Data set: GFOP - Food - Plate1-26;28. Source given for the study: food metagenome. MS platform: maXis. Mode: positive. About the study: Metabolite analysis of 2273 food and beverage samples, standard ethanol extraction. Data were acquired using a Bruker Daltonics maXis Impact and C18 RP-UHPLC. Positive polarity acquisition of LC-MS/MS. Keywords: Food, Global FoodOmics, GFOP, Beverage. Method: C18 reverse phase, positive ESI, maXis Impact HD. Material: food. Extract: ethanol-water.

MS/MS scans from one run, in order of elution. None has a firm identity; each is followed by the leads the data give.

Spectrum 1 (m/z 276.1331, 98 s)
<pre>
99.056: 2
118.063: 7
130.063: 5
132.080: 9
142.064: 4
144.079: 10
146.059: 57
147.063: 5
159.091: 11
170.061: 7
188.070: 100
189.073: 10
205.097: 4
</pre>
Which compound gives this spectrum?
[M+H]+ of C14H17N3O3; probably Alanyl-tryptophan, CC(N)C(=O)NC(Cc1c[nH]c2ccccc12)C(=O)O or a near isomer.
Peak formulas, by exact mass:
  132.080: C9H10N+
  144.079: C10H10N+
  146.059: C9H8NO+
  159.091: C10H11N2+
  188.070: C11H10NO2+ loss of C3H8N2O
  205.097: C11H13N2O2+ loss of C3H5NO
Candidates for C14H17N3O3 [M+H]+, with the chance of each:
  Alanyl-tryptophan, CC(N)C(=O)NC(Cc1c[nH]c2ccccc12)C(=O)O: 0.71
  other: 0.29

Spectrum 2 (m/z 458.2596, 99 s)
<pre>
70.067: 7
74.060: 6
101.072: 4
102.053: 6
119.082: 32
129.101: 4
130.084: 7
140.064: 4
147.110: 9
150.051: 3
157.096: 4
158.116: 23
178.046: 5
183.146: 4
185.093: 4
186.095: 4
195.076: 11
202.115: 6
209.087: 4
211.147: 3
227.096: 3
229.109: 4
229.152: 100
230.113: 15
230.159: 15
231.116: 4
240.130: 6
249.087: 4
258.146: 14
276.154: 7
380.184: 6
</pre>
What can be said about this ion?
Likely formula C20H35N5O7 ([M+H]+, ion C20H36N5O7+).
Peak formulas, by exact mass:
  74.060: C3H8NO+
  119.082: C4H11N2O2+
  157.096: C7H13N2O2+
  158.116: C8H16NO2+
  178.046: C4H8N3O5+
  195.076: C9H11N2O3+
  230.113: C9H16N3O4+
  240.130: C6H18N5O5+
  249.087: C12H13N2O4+
  276.154: C11H22N3O5+
Candidates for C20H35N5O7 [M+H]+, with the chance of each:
  CCC(C)C(NC(=O)C1CCCN1C(=O)C(CCC(N)=O)NC(=O)C(N)C(C)O)C(=O)O (in silico): 0.07
  CC(C)CC(NC(=O)C1CCCN1C(=O)C(CCC(N)=O)NC(=O)C(N)C(C)O)C(=O)O (in silico): 0.04
  other: 0.89

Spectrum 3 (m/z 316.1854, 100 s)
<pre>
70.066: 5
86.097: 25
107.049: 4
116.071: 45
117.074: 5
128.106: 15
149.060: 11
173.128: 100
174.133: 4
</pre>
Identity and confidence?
Likely formula C14H25N3O5 ([M+H]+, ion C14H26N3O5+).
Peak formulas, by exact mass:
  86.097: C5H12N+
  116.071: C5H10NO2+
  128.106: C7H14NO+
  149.060: C9H9O2+
  173.128: C8H17N2O2+
Candidates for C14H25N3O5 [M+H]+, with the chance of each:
  Ser-Ile-Pro, CCC(C)C(NC(=O)C(N)CO)C(=O)N1CCCC1C(=O)O: 0.22
  Ser-Leu-Pro, CC(C)CC(NC(=O)C(N)CO)C(=O)N1CCCC1C(=O)O: 0.17
  other: 0.61

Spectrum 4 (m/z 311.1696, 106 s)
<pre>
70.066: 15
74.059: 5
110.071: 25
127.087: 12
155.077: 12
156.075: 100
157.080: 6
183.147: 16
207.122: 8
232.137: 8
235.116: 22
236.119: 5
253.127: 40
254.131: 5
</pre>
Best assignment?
Likely formula C14H22N4O4 ([M+H]+, ion C14H23N4O4+).
Peak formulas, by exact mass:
  74.059: C3H8NO+
  110.071: C5H8N3+
  127.087: C6H11N2O+
  156.075: C6H10N3O2+
  183.147: C10H19N2O+
  207.122: C10H15N4O+
  253.127: C11H17N4O3+ loss of C3H6O

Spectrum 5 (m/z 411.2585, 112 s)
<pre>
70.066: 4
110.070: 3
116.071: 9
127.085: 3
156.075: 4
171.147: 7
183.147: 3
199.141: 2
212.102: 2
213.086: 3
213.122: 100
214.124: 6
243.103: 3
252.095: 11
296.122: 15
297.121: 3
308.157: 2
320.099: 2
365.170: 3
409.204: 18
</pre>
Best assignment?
[M+H]+ of C20H34N4O5; a weak lead is CC(C)C(N)C(=O)NC(C(=O)N1CCCC1C(=O)N1CCCC1C(=O)O)C(C)C or something close to it.
Peak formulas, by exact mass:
  116.071: C5H10NO2+
  213.122: C10H17N2O3+
  252.095: C11H14N3O4+
  296.122: C13H18N3O5+
Candidates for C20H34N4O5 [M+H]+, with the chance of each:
  CC(C)C(N)C(=O)NC(C(=O)N1CCCC1C(=O)N1CCCC1C(=O)O)C(C)C: 0.59
  other: 0.41

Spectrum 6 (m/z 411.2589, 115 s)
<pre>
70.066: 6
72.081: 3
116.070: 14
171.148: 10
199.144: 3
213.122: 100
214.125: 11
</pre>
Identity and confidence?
[M+H]+ of C20H34N4O5; probably CC(C)C(N)C(=O)NC(C(=O)N1CCCC1C(=O)N1CCCC1C(=O)O)C(C)C or a near isomer.
Peak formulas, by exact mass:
  70.066: C4H8N+
  116.070: C5H10NO2+
  171.148: C9H19N2O+
  213.122: C10H17N2O3+
Candidates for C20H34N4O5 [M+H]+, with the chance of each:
  CC(C)C(N)C(=O)NC(C(=O)N1CCCC1C(=O)N1CCCC1C(=O)O)C(C)C: 0.76
  other: 0.24

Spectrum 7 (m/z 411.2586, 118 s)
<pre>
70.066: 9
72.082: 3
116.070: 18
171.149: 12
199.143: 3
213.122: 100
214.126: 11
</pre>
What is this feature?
[M+H]+ of C20H34N4O5; probably CC(C)C(N)C(=O)NC(C(=O)N1CCCC1C(=O)N1CCCC1C(=O)O)C(C)C or a near isomer.
Peak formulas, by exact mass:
  70.066: C4H8N+
  116.070: C5H10NO2+
  171.149: C9H19N2O+
  213.122: C10H17N2O3+
Candidates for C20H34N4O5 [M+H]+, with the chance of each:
  CC(C)C(N)C(=O)NC(C(=O)N1CCCC1C(=O)N1CCCC1C(=O)O)C(C)C: 0.76
  other: 0.24

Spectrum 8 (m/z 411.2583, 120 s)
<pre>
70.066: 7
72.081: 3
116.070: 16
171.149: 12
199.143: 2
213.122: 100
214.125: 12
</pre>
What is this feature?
[M+H]+ of C20H34N4O5; probably CC(C)C(N)C(=O)NC(C(=O)N1CCCC1C(=O)N1CCCC1C(=O)O)C(C)C or a near isomer.
Peak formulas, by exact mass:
  70.066: C4H8N+
  116.070: C5H10NO2+
  171.149: C9H19N2O+
  213.122: C10H17N2O3+
Candidates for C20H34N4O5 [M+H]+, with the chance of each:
  CC(C)C(N)C(=O)NC(C(=O)N1CCCC1C(=O)N1CCCC1C(=O)O)C(C)C: 0.76
  other: 0.24

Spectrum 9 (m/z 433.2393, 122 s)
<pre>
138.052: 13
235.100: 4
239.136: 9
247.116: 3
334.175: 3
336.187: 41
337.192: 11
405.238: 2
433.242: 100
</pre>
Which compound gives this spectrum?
[M+Na]+ of C20H34N4O5; a weak lead is CC(C)C(N)C(=O)NC(C(=O)N1CCCC1C(=O)N1CCCC1C(=O)O)C(C)C or something close to it.
Peak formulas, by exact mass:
  138.052: C5H9NNaO2+
  235.100: C5H16N4NaO5+
  247.116: C10H16N4NaO2+
  336.187: C15H27N3NaO4+ loss of C5H7NO
  433.242: precursor
Candidates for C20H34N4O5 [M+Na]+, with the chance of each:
  CC(C)C(N)C(=O)NC(C(=O)N1CCCC1C(=O)N1CCCC1C(=O)O)C(C)C: 0.64
  other: 0.36

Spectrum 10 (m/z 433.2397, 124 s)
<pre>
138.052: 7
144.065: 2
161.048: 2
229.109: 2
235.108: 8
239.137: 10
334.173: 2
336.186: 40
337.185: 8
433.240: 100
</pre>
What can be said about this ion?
[M+Na]+ of C20H34N4O5; a weak lead is CC(C)C(N)C(=O)NC(C(=O)N1CCCC1C(=O)N1CCCC1C(=O)O)C(C)C or something close to it. Class: Polypeptides.
Peak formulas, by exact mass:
  138.052: C5H9NNaO2+
  144.065: C6H10NO3+
  336.186: C15H27N3NaO4+ loss of C5H7NO
  433.240: precursor
Candidates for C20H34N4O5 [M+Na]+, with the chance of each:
  CC(C)C(N)C(=O)NC(C(=O)N1CCCC1C(=O)N1CCCC1C(=O)O)C(C)C: 0.65
  other: 0.35

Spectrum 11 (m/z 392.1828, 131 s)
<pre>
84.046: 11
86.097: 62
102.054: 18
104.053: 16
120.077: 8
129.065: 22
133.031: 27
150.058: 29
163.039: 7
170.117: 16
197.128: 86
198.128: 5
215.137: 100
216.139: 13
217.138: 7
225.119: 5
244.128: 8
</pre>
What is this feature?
[M+H]+ of C16H29N3O6S; a weak lead is Ile-Glu-Met, CCC(C)C(N)C(=O)NC(CCC(=O)O)C(=O)NC(CCSC)C(=O)O or something close to it.
Peak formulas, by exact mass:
  86.097: C5H12N+
  102.054: C4H8NO2+
  104.053: C4H10NS+
  120.077: C3H10N3O2+
  129.065: C5H9N2O2+
  133.031: C5H9O2S+
  150.058: C5H12NO2S+
  163.039: C9H7O3+
  170.117: C9H16NO2+
  197.128: C10H17N2O2+
  198.128: C14H16N+
  215.137: C10H19N2O3+
  217.138: C10H21N2OS+
  244.128: C10H18N3O4+

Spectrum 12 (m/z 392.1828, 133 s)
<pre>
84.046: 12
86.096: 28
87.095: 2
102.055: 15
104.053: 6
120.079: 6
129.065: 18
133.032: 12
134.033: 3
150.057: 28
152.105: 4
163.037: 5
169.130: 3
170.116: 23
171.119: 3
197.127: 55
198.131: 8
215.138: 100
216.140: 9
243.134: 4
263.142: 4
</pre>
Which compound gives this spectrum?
[M+H]+ of C16H29N3O6S; a weak lead is Ile-Glu-Met, CCC(C)C(N)C(=O)NC(CCC(=O)O)C(=O)NC(CCSC)C(=O)O or something close to it.
Peak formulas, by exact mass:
  86.096: C5H12N+
  102.055: C4H8NO2+
  104.053: C4H10NS+
  120.079: C8H10N+
  129.065: C5H9N2O2+
  133.032: C5H9O2S+
  150.057: C5H12NO2S+
  170.116: C9H16NO2+
  197.127: C10H17N2O2+
  215.138: C10H19N2O3+
  263.142: C11H23N2O3S+

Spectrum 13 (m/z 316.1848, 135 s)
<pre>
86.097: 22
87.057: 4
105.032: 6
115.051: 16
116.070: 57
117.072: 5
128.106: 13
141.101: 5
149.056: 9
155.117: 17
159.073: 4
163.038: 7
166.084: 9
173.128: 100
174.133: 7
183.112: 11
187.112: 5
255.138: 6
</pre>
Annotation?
Likely formula C14H25N3O5 ([M+H]+, ion C14H26N3O5+).
Peak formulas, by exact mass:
  86.097: C5H12N+
  115.051: C4H7N2O2+
  116.070: C5H10NO2+
  128.106: C7H14NO+
  141.101: C7H13N2O+
  149.056: C4H9N2O4+
  155.117: C8H15N2O+
  163.038: C9H7O3+
  173.128: C8H17N2O2+
  183.112: C9H15N2O2+
  187.112: C13H15O+
Candidates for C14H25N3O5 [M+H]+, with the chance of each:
  Ser-Ile-Pro, CCC(C)C(NC(=O)C(N)CO)C(=O)N1CCCC1C(=O)O: 0.06
  Ser-Leu-Pro, CC(C)CC(NC(=O)C(N)CO)C(=O)N1CCCC1C(=O)O: 0.04
  other: 0.90

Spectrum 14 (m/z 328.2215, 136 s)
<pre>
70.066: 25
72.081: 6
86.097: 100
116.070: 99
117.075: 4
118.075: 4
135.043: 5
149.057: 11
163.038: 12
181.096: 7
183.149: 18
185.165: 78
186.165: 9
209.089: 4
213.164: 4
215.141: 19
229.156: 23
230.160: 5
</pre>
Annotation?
[M+H]+ of C16H29N3O4; a weak lead is Leu-Val-Pro, CC(C)CC(N)C(=O)NC(C(=O)N1CCCC1C(=O)O)C(C)C or something close to it.
Peak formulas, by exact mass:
  72.081: C4H10N+
  86.097: C5H12N+
  116.070: C5H10NO2+
  135.043: C8H7O2+
  149.057: C7H7N3O+•
  163.038: C9H7O3+
  181.096: C9H13N2O2+
  183.149: C10H19N2O+
  185.165: C10H21N2O+
  229.156: C14H19N3+•
Candidates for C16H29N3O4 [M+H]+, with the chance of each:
  Ile-Val-Pro, CCC(C)C(N)C(=O)NC(C(=O)N1CCCC1C(=O)O)C(C)C: 0.10
  Val-Ile-Pro, CCC(C)C(NC(=O)C(N)C(C)C)C(=O)N1CCCC1C(=O)O: 0.08
  Leu-Val-Pro, CC(C)CC(N)C(=O)NC(C(=O)N1CCCC1C(=O)O)C(C)C: 0.06
  Val-Leu-Pro, CC(C)CC(NC(=O)C(N)C(C)C)C(=O)N1CCCC1C(=O)O: 0.04
  other: 0.72

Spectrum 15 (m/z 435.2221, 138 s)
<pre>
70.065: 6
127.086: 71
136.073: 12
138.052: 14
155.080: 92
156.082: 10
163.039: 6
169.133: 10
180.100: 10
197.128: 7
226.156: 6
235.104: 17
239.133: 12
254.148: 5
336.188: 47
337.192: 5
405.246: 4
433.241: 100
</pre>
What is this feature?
Likely formula C21H30N4O6 ([M+H]+, ion C21H31N4O6+).
Peak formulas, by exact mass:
  70.065: C4H8N+
  127.086: C6H11N2O+
  155.080: C7H11N2O2+
  163.039: C9H7O3+
  169.133: C9H17N2O+
  197.128: C10H17N2O2+
  235.104: C7H15N4O5+
  239.133: C7H19N4O5+
  254.148: C12H20N3O3+
Candidates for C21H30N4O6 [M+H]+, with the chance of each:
  CC(C)C(NC(=O)C1CCCN1C(=O)CN)C(=O)NC(Cc1ccc(O)cc1)C(=O)O (in silico): 0.18
  CC(C)C(NC(=O)CNC(=O)C1CCCN1)C(=O)NC(Cc1ccc(O)cc1)C(=O)O: 0.04
  other: 0.78

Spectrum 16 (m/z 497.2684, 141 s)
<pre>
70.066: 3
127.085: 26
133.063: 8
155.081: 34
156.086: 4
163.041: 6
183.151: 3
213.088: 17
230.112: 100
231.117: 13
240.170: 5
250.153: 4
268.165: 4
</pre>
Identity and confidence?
[M+H]+ of C22H36N6O7; a weak lead is CCC(C)C(NC(=O)C1CCCN1C(=O)CN)C(=O)N1CCCC1C(=O)NC(CC(N)=O)C(=O)O or something close to it. Class: Polypeptides.
Peak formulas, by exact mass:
  155.081: C7H11N2O2+
  230.112: C9H16N3O4+
  240.170: C12H22N3O2+
  268.165: C13H22N3O3+
Candidates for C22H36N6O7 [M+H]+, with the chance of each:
  CCC(C)C(NC(=O)C1CCCN1C(=O)CN)C(=O)N1CCCC1C(=O)NC(CC(N)=O)C(=O)O: 0.30
  CC(C)CC(NC(=O)C1CCCN1C(=O)CN)C(=O)N1CCCC1C(=O)NC(CC(N)=O)C(=O)O (in silico): 0.10
  other: 0.60
